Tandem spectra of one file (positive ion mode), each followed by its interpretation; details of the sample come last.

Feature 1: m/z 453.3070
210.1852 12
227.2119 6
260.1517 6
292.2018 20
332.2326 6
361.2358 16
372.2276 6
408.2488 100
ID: Mass differences fit C2H7N to 408.2488. Formula candidates: C23H41N4O5+ 0.57. The first would be C23H40N4O5 as [M+H]+. If C23H41N4O5+: assigned ions: 408.2488 C21H34N3O5+, 372.2276 C21H30N3O3+, 332.2326 C19H30N3O2+, 292.2018 C16H26N3O2+, 227.2119 C13H27N2O+, 210.1852 C13H24NO+. It comes off at 411 s.

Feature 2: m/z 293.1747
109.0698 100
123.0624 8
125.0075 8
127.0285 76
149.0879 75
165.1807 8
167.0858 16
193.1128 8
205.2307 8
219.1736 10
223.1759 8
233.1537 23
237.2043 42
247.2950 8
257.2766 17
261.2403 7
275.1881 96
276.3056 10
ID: The ion is C17H25O4+. This scan alone may not settle the call. Some main peaks are unassigned, so the spectrum may be mixed. It comes off at 773 s.

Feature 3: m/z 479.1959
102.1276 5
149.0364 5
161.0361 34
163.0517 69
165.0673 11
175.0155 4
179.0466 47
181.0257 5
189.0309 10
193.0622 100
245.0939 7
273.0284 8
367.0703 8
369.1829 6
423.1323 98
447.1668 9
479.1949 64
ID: Best ion formula, uncertain: C21H37O8P2+. Confidence 0.58. It comes off at 601 s.
Fragment ions: 149.0364: C5H10O3P+; 161.0361: C6H10O3P+; 163.0517: C6H12O3P+; 165.0673: C6H14O3P+; 175.0155: C6H8O4P+; 179.0466: C6H12O4P+; 181.0257: C5H10O5P+; 189.0309: C7H10O4P+; 193.0622: C7H14O4P+; 245.0939: C11H18O4P+; 273.0284: C7H15O7P2+; 367.0703: C13H21O8P2+; 369.1829: C19H30O5P+; 423.1323: C17H29O8P2+ (loss of C4H8); 447.1668: C20H33O7P2+ (loss of CH4O); 479.1949: C21H37O8P2+ precursor

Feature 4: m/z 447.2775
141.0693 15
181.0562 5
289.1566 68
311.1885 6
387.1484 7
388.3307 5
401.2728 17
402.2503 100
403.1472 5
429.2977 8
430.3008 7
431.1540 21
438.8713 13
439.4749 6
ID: Mass differences fit CH2O2 to 401.2728. Small ions: 141.0693 C11H9+. It comes off at 462 s.

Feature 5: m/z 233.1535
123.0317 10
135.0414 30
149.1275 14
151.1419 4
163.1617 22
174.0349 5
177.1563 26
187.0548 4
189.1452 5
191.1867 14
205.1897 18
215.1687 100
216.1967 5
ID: The ion is C15H21O2+. This scan alone may not settle the call. Some main peaks are unassigned, so the spectrum may be mixed. It comes off at 740 s.

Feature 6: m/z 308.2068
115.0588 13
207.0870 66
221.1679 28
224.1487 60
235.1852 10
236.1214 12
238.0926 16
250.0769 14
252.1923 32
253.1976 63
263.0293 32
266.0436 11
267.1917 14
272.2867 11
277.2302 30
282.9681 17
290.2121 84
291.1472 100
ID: Best ion formula, uncertain: C14H30NO6+. This ion alone may not settle the call. Some main peaks are unassigned, so the spectrum may be mixed. It comes off at 723 s.

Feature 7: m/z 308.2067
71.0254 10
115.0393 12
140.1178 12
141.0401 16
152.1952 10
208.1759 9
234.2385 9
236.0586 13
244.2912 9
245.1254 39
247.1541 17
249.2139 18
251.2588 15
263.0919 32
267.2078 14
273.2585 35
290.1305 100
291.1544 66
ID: Small ions: 140.1178 C7H14N3+. It comes off at 274 s.

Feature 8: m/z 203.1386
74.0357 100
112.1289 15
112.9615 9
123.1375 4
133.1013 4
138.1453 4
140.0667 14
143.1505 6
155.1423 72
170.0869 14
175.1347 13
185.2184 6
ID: Best ion formula, uncertain: C9H19N2O3+. Some main peaks are unassigned, so the spectrum may be mixed. It comes off at 372 s.

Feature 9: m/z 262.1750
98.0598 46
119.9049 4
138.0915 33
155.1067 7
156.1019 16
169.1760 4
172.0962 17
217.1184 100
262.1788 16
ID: Mass differences fit C2H7N to 217.1184. Small ions: 156.1019 C8H14NO2+, 155.1067 C9H15O2+. Formula candidates: C11H24N3O4+ 0.33. It comes off at 251 s.

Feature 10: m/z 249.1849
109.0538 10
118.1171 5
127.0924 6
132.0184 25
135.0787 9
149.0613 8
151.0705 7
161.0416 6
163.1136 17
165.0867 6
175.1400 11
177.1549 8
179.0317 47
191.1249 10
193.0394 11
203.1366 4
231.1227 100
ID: The ion is C16H25O2+. This scan alone may not settle the call. Some main peaks are unassigned, so the spectrum may be mixed. It comes off at 597 s.

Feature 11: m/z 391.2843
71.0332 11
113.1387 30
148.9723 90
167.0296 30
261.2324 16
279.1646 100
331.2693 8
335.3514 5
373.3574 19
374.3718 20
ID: Best ion formula, uncertain: C24H39O4+. Some main peaks are unassigned, so the spectrum may be mixed. It comes off at 417 s.

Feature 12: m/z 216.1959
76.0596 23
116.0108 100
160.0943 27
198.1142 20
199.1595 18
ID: Best ion formula, uncertain: C12H26NO2+. Some main peaks are unassigned, so the spectrum may be mixed. It comes off at 232 s.

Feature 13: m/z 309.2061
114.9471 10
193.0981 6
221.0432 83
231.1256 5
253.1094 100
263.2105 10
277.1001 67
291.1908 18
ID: The ion is C18H29O4+. This scan alone may not settle the call. Some main peaks are unassigned, so the spectrum may be mixed. It comes off at 722 s.

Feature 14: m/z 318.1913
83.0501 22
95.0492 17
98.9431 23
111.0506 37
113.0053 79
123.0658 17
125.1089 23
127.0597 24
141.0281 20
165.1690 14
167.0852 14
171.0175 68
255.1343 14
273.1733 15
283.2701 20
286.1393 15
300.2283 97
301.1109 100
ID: Small ions: 95.0492 C6H7O+. It comes off at 391 s.

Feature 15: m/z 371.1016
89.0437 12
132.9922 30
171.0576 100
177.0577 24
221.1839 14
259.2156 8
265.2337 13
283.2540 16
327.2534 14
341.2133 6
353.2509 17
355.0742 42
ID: Likely siloxane background ion. This scan alone may not settle the call. Confidence 0.93. It comes off at 226 s.

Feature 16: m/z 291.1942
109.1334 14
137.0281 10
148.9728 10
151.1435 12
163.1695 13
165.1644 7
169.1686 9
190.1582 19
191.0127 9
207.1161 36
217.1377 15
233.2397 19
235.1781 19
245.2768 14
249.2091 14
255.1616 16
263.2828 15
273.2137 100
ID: Best ion formula, uncertain: C18H27O3+. This scan alone may not settle the call. Some main peaks are unassigned, so the spectrum may be mixed. It comes off at 648 s.

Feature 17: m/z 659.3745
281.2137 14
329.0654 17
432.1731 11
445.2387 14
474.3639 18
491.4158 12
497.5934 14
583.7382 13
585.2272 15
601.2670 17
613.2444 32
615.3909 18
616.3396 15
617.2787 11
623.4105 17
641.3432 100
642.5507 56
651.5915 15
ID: The ion is C32H55N2O12+. This ion alone may not settle the call. It comes off at 544 s.

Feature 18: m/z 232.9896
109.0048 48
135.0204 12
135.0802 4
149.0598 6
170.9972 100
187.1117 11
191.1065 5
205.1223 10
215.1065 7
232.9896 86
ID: Best ion formula, uncertain: C6H12Cl2O3P+. It comes off at 322 s.

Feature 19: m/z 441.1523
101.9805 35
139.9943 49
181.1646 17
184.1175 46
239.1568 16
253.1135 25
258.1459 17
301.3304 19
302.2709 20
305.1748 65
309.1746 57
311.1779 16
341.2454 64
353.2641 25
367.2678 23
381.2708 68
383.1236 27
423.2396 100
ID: Best ion formula, uncertain: C22H26NaO8+. This scan alone may not settle the call. Some main peaks are unassigned, so the spectrum may be mixed. It comes off at 307 s.

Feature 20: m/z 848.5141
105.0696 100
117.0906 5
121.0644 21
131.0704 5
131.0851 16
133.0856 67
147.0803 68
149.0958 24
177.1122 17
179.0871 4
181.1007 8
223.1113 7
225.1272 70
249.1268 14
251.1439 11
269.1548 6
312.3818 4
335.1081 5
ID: Small ions: 149.0958 C10H13O+, 133.0856 C6H13O3+, 131.0851 C10H11+, 131.0704 C6H11O3+, 105.0696 C8H9+. It comes off at 769 s.

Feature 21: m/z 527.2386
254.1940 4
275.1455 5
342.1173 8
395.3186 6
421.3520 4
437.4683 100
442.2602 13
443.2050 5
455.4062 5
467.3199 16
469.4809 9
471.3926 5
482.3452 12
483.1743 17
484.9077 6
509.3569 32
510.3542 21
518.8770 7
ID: Best ion formula, uncertain: C28H35N2O8+. This ion alone may not settle the call. Some main peaks are unassigned, so the spectrum may be mixed. It comes off at 752 s.

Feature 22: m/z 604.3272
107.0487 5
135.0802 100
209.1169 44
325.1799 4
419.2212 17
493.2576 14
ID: Tentatively CC(C)(c1ccc(O)cc1)c1ccc(OCC(O)COc2ccc(C(C)(C)c3ccc(OCC(O)CO)cc3)cc2)cc1 or a related isomer (C36H42O7, [M+NH4]+). Likely class: Benzene and substituted derivatives. Confidence 0.53. It comes off at 643 s.
Fragment ions: 107.0487: C7H7O+; 135.0802: C9H11O+; 209.1169: C12H17O3+; 325.1799: C21H25O3+; 419.2212: C27H31O4+; 493.2576: C30H37O6+
Chance of each structure for C36H42O7 [M+NH4]+: CC(C)(c1ccc(O)cc1)c1ccc(OCC(O)COc2ccc(C(C)(C)c3ccc(OCC(O)CO)cc3)cc2)cc1: 0.44; CC(C)(c1ccc(OCC(O)CO)cc1)c1ccc(Oc2ccc(C(C)(C)c3ccc(OCC(O)CO)cc3)cc2)cc1: 0.04; something else: 0.52

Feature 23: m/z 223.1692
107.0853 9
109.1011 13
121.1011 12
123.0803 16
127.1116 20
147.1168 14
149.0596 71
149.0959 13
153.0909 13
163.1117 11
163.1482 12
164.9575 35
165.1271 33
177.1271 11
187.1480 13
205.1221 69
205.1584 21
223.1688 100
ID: Ion C14H23O2+, likely [M+H]+ of C14H22O2; structure open. Confidence 0.95. It comes off at 363 s.
Fragment ions: 107.0853: C8H11+; 109.1011: C8H13+; 121.1011: C9H13+; 123.0803: C8H11O+; 127.1116: C8H15O+ (loss of C6H8O); 147.1168: C11H15+ (loss of C3H8O2); 149.0959: C10H13O+ (loss of C4H10O); 153.0909: C9H13O2+ (loss of C5H10); 163.1117: C11H15O+ (loss of C3H8O); 163.1482: C12H19+ (loss of C2H4O2); 165.1271: C11H17O+ (loss of C3H6O); 177.1271: C12H17O+ (loss of C2H6O); 187.1480: C14H19+ (loss of 2 H2O); 205.1584: C14H21O+ (loss of H2O); 223.1688: C14H23O2+ precursor

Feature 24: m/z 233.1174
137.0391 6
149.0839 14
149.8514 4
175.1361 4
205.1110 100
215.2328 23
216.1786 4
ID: The ion is C14H17O3+. This scan alone may not settle the call. Some main peaks are unassigned, so the spectrum may be mixed. It comes off at 236 s.

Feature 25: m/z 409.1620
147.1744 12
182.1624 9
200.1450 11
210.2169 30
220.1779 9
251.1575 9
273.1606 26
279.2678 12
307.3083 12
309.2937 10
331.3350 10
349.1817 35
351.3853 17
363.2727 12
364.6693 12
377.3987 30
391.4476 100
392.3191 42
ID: Best ion formula, uncertain: C22H26NaO6+. It comes off at 497 s.

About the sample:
Species: Homo sapiens
Mass spectrometer: LTQ Orbitrap Velos
Sample: treatment: icMERS-CoV infection; time: 48 h; method: lipidomics LC-MS/MS, positive mode, HSS T3, LTQ Orbitrap Velos; material: primary lung fibroblasts
Dataset: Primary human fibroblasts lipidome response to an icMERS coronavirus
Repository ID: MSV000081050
